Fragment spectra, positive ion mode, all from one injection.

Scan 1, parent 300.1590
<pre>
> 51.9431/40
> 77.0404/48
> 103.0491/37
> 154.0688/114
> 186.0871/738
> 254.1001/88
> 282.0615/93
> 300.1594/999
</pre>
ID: Ion formula probably C18H22NO3+. Eluted at 17.8 min.

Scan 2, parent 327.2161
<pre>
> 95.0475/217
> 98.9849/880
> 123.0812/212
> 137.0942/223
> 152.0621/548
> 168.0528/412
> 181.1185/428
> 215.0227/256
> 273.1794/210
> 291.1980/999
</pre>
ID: Ion formula probably C18H31O5+. Eluted at 17.9 min.

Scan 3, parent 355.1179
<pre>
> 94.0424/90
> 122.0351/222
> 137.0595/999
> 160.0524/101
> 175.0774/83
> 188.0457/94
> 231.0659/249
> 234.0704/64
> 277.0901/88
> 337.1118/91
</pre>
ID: Ion C20H19O6+, likely [M+H]+ of C20H18O6; structure open. Confidence 0.83. Eluted at 17.8 min.
Peak assignments: 137.0595 = C8H9O2+ | 231.0659 = C13H11O4+ loss of C7H8O2

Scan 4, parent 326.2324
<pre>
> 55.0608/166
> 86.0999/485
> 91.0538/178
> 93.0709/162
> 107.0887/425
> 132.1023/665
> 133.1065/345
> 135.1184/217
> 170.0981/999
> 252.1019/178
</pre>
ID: The ion is C18H32NO4+. Eluted at 17.9 min.

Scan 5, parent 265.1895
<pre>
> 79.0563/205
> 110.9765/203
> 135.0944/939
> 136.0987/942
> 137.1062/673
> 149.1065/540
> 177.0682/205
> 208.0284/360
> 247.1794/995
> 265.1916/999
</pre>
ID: Ion formula probably C15H25N2O2+. Confidence 0.68. Eluted at 18.0 min.
Peak assignments: 137.1062 = C8H13N2+ loss of C7H12O2 | 149.1065 = C9H13N2+ loss of C6H12O2 | 247.1794 = C15H23N2O+ loss of H2O | 265.1916 = precursor

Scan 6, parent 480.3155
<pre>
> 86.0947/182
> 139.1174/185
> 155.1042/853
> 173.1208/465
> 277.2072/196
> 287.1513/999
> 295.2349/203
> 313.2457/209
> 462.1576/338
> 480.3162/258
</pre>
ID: Unknown. Eluted at 18.0 min.

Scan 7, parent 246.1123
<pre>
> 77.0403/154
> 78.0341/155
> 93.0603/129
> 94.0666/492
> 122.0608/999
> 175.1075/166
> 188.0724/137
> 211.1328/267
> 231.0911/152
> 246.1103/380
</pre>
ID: By mass alone: 122.0608 C7H8NO+, 78.0341 C5H4N+. Eluted at 17.8 min.

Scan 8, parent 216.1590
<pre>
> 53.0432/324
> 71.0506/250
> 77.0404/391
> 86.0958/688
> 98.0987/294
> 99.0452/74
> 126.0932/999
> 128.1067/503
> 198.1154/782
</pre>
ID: The ion is C11H22NO3+. Eluted at 18.0 min.

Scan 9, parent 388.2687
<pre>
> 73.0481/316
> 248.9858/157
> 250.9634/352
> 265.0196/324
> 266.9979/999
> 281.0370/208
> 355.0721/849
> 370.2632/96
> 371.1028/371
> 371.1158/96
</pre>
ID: Reads as siloxane background ion. Confidence 0.95. Eluted at 17.9 min.

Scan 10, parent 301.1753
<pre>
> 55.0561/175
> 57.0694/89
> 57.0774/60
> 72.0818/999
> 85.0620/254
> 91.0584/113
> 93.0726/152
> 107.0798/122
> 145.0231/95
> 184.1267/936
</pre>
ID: By mass alone: 72.0818 C4H10N+, 57.0694 C4H9+. Eluted at 18.0 min.

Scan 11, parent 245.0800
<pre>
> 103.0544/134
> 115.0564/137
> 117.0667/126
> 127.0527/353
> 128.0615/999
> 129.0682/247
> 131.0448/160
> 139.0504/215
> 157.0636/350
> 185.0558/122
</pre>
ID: By mass alone: 103.0544 C8H7+. Eluted at 17.9 min.

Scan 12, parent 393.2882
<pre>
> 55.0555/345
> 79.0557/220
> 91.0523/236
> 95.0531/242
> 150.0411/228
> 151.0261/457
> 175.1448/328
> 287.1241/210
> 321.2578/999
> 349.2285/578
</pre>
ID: By mass alone: 55.0555 C4H7+. Eluted at 18.1 min.

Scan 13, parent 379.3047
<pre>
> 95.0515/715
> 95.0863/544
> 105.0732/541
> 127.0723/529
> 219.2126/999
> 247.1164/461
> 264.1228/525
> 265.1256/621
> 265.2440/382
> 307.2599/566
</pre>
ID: By mass alone: 95.0863 C7H11+. Eluted at 18.1 min.

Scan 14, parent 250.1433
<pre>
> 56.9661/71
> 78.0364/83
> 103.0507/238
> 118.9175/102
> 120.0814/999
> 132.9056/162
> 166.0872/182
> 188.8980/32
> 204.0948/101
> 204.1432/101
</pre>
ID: Tentative formulas, best first: C14H20NO3+ 0.39. By mass alone: 120.0814 C8H10N+. Eluted at 18.0 min.

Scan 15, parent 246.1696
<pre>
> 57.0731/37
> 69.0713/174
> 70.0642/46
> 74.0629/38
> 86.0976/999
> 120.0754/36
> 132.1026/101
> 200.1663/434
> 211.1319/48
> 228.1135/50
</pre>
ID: Ion formula probably C12H24NO4+. The call may need more than this one scan. Confidence 0.69. Eluted at 18.1 min.
Peak assignments: 70.0642 = C4H8N+ loss of C8H16O4 | 86.0976 = C5H12N+ loss of C7H12O4 | 132.1026 = C6H14NO2+ loss of C6H10O2 | 211.1319 = C12H19O3+ loss of H2O + NH3

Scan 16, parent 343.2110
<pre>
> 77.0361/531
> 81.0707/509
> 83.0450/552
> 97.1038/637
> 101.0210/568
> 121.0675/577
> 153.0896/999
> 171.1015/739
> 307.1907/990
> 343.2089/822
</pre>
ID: Ion formula probably C18H31O6+. Eluted at 17.9 min.

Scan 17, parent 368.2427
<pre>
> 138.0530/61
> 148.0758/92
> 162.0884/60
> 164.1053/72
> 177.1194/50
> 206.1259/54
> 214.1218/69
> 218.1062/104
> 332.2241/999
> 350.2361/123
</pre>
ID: Tentative formulas, best first: C20H34NO5+ 0.33. Precursor loses 2 H2O to 332.2241. Eluted at 18.0 min.

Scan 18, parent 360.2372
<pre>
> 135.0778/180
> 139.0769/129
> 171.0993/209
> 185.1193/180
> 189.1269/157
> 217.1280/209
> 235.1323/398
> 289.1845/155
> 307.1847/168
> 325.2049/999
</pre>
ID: Unknown. Eluted at 17.9 min.

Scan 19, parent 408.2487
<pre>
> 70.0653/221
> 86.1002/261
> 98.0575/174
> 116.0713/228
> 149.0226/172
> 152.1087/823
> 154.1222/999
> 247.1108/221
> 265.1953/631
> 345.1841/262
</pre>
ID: By mass alone: 116.0713 C5H10NO2+, 70.0653 C4H8N+. Eluted at 17.8 min.

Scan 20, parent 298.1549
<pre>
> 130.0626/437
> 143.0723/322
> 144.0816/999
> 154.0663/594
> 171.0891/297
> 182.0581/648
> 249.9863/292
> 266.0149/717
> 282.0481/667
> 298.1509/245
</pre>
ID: Ion C17H20N3O2+, likely [M+H]+ of C17H19N3O2; structure open. Eluted at 17.9 min.

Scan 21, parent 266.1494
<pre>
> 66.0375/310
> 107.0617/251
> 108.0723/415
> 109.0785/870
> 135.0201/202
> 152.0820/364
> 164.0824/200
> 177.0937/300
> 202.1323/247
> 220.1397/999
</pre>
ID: Ion C13H20N3O3+, likely [M+H]+ of C13H19N3O3; structure open. Some main peaks are unassigned, so the spectrum may be mixed. Eluted at 18.1 min.

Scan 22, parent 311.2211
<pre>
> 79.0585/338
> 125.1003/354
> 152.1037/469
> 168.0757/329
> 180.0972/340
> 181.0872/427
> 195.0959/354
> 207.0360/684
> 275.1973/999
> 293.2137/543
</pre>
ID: Ion C18H31O4+, likely [M+H]+ of C18H30O4; structure open. Eluted at 17.9 min.

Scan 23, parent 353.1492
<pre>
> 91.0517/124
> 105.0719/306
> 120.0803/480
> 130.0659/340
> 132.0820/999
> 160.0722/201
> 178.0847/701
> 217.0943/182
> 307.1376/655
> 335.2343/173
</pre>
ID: By mass alone: 132.0820 C9H10N+, 130.0659 C9H8N+. Eluted at 18.1 min.

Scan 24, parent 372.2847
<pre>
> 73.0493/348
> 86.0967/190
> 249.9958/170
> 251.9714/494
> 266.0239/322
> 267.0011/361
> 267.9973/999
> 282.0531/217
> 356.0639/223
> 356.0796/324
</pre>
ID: Ion formula probably C19H38N3O4+. Some main peaks are unassigned, so the spectrum may be mixed. Eluted at 18.1 min.

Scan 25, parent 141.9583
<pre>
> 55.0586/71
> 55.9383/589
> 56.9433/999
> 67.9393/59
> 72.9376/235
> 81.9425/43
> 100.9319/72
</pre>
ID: Reads as inorganic or metal-containing ion. Confidence 0.80. Eluted at 17.9 min.

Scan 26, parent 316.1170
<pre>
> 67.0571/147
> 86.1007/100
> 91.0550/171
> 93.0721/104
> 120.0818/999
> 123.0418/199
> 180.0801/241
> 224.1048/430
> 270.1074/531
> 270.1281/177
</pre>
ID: By mass alone: 120.0818 C8H10N+, 91.0550 C7H7+. Eluted at 17.9 min.

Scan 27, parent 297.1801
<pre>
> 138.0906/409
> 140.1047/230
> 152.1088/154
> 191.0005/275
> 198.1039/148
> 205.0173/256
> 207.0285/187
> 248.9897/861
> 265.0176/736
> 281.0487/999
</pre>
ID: Unassigned. Eluted at 17.9 min.

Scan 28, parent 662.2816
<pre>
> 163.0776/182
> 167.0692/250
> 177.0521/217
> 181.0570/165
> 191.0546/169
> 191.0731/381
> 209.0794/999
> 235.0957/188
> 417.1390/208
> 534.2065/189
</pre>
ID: No annotation. Eluted at 18.1 min.

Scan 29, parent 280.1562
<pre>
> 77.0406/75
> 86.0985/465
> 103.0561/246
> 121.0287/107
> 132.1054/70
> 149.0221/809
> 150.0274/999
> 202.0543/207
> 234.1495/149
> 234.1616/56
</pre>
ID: Ion formula probably C15H22NO4+. Some main peaks are unassigned, so the spectrum may be mixed. Eluted at 17.8 min.

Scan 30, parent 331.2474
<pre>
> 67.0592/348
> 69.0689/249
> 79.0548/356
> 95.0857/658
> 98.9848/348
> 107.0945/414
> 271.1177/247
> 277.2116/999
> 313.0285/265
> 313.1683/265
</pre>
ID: Ion formula probably C18H35O5+. Eluted at 17.8 min.

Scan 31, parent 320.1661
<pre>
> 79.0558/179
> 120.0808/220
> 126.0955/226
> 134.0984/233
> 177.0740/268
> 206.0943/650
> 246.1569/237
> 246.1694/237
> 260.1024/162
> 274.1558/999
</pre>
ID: Ion formula probably C17H23N2O4+. What was isolated is the M+1 isotope of that ion. Eluted at 17.9 min.

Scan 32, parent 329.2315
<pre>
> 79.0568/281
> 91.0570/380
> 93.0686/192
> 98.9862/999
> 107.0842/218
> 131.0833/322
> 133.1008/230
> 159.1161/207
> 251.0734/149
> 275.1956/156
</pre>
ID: Ion formula probably C18H33O5+. The call may need more than this one scan. Some main peaks are unassigned, so the spectrum may be mixed. Eluted at 18.1 min.

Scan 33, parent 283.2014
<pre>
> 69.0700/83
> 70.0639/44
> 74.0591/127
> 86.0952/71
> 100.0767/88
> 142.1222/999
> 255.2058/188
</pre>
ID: Ion C15H27N2O3+, likely [M+H]+ of C15H26N2O3; structure open. Likely class: Carboxylic acids and derivatives. Confidence 0.84. Eluted at 17.8 min.
Chance of each structure for C15H26N2O3 [M+H]+: 20% CCC(C)C1NC(=O)C(C(C)C)N(C2CCOC2)C1=O | 5% CC(C)CC1NC(=O)C(C(C)C)N(C2CCOC2)C1=O | 3% CC(C)C1C(=O)NC(C(C)(C)C)C(=O)N1C1CCOC1 | 72% something else
Peak assignments: 69.0700 = C5H9+ | 74.0591 = C3H8NO+ | 86.0952 = C5H12N+ loss of C10H15NO3 | 100.0767 = C5H10NO+ loss of C10H17NO2 | 142.1222 = C8H16NO+ loss of C7H11NO2 | 255.2058 = C14H27N2O2+ loss of CO

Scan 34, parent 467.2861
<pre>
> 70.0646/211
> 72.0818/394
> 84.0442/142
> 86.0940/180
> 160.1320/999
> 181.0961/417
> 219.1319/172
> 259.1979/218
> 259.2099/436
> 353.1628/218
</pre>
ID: By mass alone: 84.0442 C4H6NO+, 72.0818 C4H10N+, 70.0646 C4H8N+. Eluted at 17.8 min.

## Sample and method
Source given for the study: vinegar
Mass spectrometer: Agilent 5977B,  TripleTOF5600
Sample: material: commercial vinegar
Title: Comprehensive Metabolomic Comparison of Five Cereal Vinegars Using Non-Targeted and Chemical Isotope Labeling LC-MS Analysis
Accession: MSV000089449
